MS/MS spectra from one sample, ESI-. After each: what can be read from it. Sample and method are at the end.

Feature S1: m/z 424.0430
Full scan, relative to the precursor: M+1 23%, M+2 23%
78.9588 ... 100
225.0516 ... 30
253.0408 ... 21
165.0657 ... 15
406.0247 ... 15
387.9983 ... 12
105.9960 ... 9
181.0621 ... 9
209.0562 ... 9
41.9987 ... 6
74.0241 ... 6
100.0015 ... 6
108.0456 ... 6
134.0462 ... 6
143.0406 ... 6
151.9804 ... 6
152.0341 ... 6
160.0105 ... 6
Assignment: Ion formula probably C11H16N5O9P2-. Eluted at 7.5 min.
Peak assignments: m/z 108.0456 C6H6NO-; m/z 78.9588 O3P-; m/z 74.0241 C2H4NO2-; m/z 41.9987 CNO-
Chance of each structure for C11H17N5O9P2 [M-H]-: Nc1ncnc2c1ncn2C1OC(COP(=O)(O)CP(=O)(O)O)C(O)C1O (0.47); Nc1ncnc2c1ncn2C1CC(COP(=O)(O)OP(=O)(O)O)C(O)C1O (0.06); none of these (0.47)

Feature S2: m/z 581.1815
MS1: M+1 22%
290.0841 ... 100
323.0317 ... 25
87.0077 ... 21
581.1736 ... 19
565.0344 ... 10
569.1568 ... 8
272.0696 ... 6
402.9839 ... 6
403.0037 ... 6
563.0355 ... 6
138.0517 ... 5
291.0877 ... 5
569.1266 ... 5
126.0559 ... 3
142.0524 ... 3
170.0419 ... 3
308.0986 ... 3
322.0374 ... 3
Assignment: Ion formula probably C22H33N2O16-. Eluted at 7.5 min.
Peak assignments: m/z 290.0841 C18H12NO3-; m/z 272.0696 C18H10NO2-; m/z 87.0077 C3H3O3-

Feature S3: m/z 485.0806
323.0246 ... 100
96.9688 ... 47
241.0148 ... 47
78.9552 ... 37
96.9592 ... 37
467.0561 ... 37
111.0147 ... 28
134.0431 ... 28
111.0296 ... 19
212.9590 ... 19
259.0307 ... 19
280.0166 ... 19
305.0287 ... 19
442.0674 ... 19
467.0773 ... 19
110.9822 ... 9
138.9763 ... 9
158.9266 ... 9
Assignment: Ion C15H22N2O14P-, likely [M-H]- of C15H23N2O14P; structure open. Eluted at 7.5 min.

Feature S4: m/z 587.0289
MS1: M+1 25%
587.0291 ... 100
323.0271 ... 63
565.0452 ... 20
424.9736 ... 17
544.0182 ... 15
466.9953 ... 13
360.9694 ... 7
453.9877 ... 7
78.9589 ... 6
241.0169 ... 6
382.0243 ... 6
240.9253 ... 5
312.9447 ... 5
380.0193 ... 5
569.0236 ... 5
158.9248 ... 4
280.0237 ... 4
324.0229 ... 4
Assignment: Ion formula C15H22N2NaO17P2-; adduct and structure open. Another ion of the same compound would help confirm this. Eluted at 7.5 min.

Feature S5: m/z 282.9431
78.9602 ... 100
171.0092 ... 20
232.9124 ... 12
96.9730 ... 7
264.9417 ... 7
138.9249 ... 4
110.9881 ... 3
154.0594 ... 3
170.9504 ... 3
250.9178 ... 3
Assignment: Likely inorganic or metal-containing ion. Eluted at 7.5 min.

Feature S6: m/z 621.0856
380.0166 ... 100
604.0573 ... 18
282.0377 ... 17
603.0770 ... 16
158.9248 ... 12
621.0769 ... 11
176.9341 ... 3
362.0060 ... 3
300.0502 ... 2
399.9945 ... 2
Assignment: Ion formula probably C17H27N4O17P2-. Eluted at 7.5 min.
Peak assignments: m/z 604.0573 C17H24N3O17P2-; m/z 603.0770 C17H25N4O16P2-

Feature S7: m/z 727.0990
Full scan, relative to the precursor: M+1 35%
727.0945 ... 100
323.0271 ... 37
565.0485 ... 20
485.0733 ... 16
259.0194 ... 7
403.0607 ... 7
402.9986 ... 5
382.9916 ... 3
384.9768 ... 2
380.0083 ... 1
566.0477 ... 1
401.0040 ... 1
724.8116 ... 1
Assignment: [M-H]- of C21H34N2O22P2; a weak lead is O=c1ccn(C2OC(COP(=O)(O)OP(=O)(O)OC3OC(CO)C(OC4OC(CO)C(O)C(O)C4O)C(O)C3O)C(O)C2O)c(=O)[nH]1 or something close to it. Eluted at 7.5 min.
Peak assignments: m/z 727.0945 C21H33N2O22P2- precursor; m/z 565.0485 C15H23N2O17P2-
Chance of each structure for C21H34N2O22P2 [M-H]-: O=c1ccn(C2OC(COP(=O)(O)OP(=O)(O)OC3OC(CO)C(OC4OC(CO)C(O)C(O)C4O)C(O)C3O)C(O)C2O)c(=O)[nH]1 (0.18); O=c1nc(OC2OC(CO)C(O)C(O)C2O)ccn1C1OC(COP(=O)(O)OP(=O)(O)OC2OC(CO)C(O)C(O)C2O)C(O)C1O (in silico) (0.04); O=c1ccn(C2OC(COP(=O)(OC3OC(CO)C(O)C(O)C3O)OP(=O)(O)OC3OC(CO)C(O)C(O)C3O)C(O)C2O)c(=O)[nH]1 (in silico) (0.03); none of these (0.75)

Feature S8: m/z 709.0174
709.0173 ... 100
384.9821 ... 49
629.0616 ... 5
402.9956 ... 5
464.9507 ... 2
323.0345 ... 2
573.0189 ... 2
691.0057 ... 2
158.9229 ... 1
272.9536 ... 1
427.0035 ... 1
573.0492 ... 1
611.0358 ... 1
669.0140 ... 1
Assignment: Ion C18H24N4O20P3-, likely [M-H]- of C18H25N4O20P3; structure open. Class: Pyrimidine nucleotides. Eluted at 7.5 min.
Chance of each structure for C18H25N4O20P3 [M-H]-: O=c1ccn(C2OC(COP(=O)(O)OP(=O)(O)OP(=O)(O)OCC3OC(n4ccc(=O)[nH]c4=O)C(O)C3O)C(O)C2O)c(=O)[nH]1 (0.28); O=c1ccn(C2OC(COP(=O)(O)OC3C(COP(=O)(O)O)OC(n4ccc(=O)[nH]c4=O)C3O)C(OP(=O)(O)O)C2O)c(=O)[nH]1 (0.15); O=c1ccn(C2OC(COP(=O)(OCC3OC(n4ccc(=O)[nH]c4=O)C(O)C3O)OP(=O)(O)OP(=O)(O)O)C(O)C2O)c(=O)[nH]1 (0.10); O=c1ccn(C2OC(COP(=O)(O)OC3C(CO)OC(n4ccc(=O)[nH]c4=O)C3OP(=O)(O)OP(=O)(O)O)C(O)C2O)c(=O)[nH]1 (0.06); O=c1ccn(C2OC(COP(=O)(O)OP(=O)(O)OC3C(COP(=O)(O)O)OC(n4ccc(=O)[nH]c4=O)C3O)C(O)C2O)c(=O)[nH]1 (in silico) (0.04); none of these (0.37)

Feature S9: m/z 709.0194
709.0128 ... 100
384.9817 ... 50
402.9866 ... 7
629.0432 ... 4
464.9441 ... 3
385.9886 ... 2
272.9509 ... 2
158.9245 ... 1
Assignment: Ion C18H24N4O20P3-, likely [M-H]- of C18H25N4O20P3; structure open. Eluted at 7.6 min.
Chance of each structure for C18H25N4O20P3 [M-H]-: O=c1ccn(C2OC(COP(=O)(O)OP(=O)(O)OP(=O)(O)OCC3OC(n4ccc(=O)[nH]c4=O)C(O)C3O)C(O)C2O)c(=O)[nH]1 (0.28); O=c1ccn(C2OC(COP(=O)(O)OC3C(COP(=O)(O)O)OC(n4ccc(=O)[nH]c4=O)C3O)C(OP(=O)(O)O)C2O)c(=O)[nH]1 (0.15); O=c1ccn(C2OC(COP(=O)(OCC3OC(n4ccc(=O)[nH]c4=O)C(O)C3O)OP(=O)(O)OP(=O)(O)O)C(O)C2O)c(=O)[nH]1 (0.10); O=c1ccn(C2OC(COP(=O)(O)OC3C(CO)OC(n4ccc(=O)[nH]c4=O)C3OP(=O)(O)OP(=O)(O)O)C(O)C2O)c(=O)[nH]1 (0.06); O=c1ccn(C2OC(COP(=O)(O)OP(=O)(O)OC3C(COP(=O)(O)O)OC(n4ccc(=O)[nH]c4=O)C3O)C(O)C2O)c(=O)[nH]1 (in silico) (0.04); none of these (0.37)

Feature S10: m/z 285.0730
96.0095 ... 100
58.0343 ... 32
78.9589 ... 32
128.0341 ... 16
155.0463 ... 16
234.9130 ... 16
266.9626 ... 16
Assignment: Ion formula probably C11H13N2O7-. Eluted at 7.6 min.
Peak assignments: m/z 155.0463 C6H7N2O3-; m/z 128.0341 C5H6NO3-; m/z 96.0095 C4H2NO2-

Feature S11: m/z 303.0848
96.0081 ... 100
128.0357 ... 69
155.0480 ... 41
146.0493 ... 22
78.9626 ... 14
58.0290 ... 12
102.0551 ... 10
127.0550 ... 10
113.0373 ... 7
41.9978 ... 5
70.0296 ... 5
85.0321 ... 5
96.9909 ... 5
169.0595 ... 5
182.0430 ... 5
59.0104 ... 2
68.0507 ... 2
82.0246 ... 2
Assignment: Likely spaglumic acid, CC(=O)NC(CC(=O)O)C(=O)NC(CCC(=O)O)C(=O)O or a close isomer (C11H16N2O8, [M-H]-). Eluted at 7.6 min.
Peak assignments: m/z 128.0357 C5H6NO3-; m/z 127.0550 C10H7-; m/z 102.0551 C4H8NO2-; m/z 96.0081 C4H2NO2-; m/z 70.0296 C3H4NO-; m/z 58.0290 C2H4NO-; m/z 41.9978 CNO-
Chance of each structure for C11H16N2O8 [M-H]-: spaglumic acid, CC(=O)NC(CC(=O)O)C(=O)NC(CCC(=O)O)C(=O)O (0.86); CC(=O)NC(CC(=O)NC(CCC(=O)O)C(=O)O)C(=O)O (0.03); none of these (0.11)

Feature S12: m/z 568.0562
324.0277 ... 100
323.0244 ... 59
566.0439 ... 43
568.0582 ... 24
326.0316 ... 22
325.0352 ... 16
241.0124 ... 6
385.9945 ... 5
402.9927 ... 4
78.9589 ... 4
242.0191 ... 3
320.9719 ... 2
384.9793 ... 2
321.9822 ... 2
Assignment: Ranked ion formulas (unconfirmed): C15H23NO20P-, score 0.11. Eluted at 7.6 min.

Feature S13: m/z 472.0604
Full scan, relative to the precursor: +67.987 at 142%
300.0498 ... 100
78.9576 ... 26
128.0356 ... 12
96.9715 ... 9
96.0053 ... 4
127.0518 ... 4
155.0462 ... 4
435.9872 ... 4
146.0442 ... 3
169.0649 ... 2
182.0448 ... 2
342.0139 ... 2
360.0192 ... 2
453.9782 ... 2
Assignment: Ranked ion formulas (unconfirmed): C25H15NO7P-, score 0.11. Eluted at 7.6 min.

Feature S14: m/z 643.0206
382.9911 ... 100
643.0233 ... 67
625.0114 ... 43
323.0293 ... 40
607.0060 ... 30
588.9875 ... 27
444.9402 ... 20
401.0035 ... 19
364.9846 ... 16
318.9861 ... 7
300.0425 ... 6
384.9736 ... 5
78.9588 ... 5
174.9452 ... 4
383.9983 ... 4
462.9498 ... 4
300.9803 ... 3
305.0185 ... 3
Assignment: Ion formula probably C17H22N2NaO19P2-. Another ion of the same compound would help confirm this. Eluted at 7.6 min.
Peak assignments: m/z 643.0233 C17H22N2NaO19P2- precursor; m/z 625.0114 C17H20N2NaO18P2-; m/z 78.9588 O3P-

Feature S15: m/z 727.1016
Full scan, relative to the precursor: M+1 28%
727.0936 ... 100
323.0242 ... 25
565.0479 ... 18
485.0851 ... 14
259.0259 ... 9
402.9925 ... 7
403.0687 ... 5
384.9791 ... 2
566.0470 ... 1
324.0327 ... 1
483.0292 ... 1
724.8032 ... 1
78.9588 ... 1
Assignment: [M-H]- of C21H34N2O22P2; a weak lead is O=c1ccn(C2OC(COP(=O)(O)OP(=O)(O)OC3OC(CO)C(OC4OC(CO)C(O)C(O)C4O)C(O)C3O)C(O)C2O)c(=O)[nH]1 or something close to it. Eluted at 7.6 min.
Peak assignments: m/z 727.0936 C21H33N2O22P2- precursor; m/z 565.0479 C15H23N2O17P2-
Chance of each structure for C21H34N2O22P2 [M-H]-: O=c1ccn(C2OC(COP(=O)(O)OP(=O)(O)OC3OC(CO)C(OC4OC(CO)C(O)C(O)C4O)C(O)C3O)C(O)C2O)c(=O)[nH]1 (0.18); O=c1nc(OC2OC(CO)C(O)C(O)C2O)ccn1C1OC(COP(=O)(O)OP(=O)(O)OC2OC(CO)C(O)C(O)C2O)C(O)C1O (in silico) (0.04); O=c1ccn(C2OC(COP(=O)(OC3OC(CO)C(O)C(O)C3O)OP(=O)(O)OC3OC(CO)C(O)C(O)C3O)C(O)C2O)c(=O)[nH]1 (in silico) (0.03); none of these (0.75)

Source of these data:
Organism or sample type: Homo sapiens
Acquired on: ABI Sciex 6600 TripleTOF
Strain: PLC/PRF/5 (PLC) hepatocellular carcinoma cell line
Material: Cultured cells
Genotype: wild type
Run details: chromatography: HILIC; ACQUITY UPLC BEH Amide (100 x 2.1mm,1.7um)
Title: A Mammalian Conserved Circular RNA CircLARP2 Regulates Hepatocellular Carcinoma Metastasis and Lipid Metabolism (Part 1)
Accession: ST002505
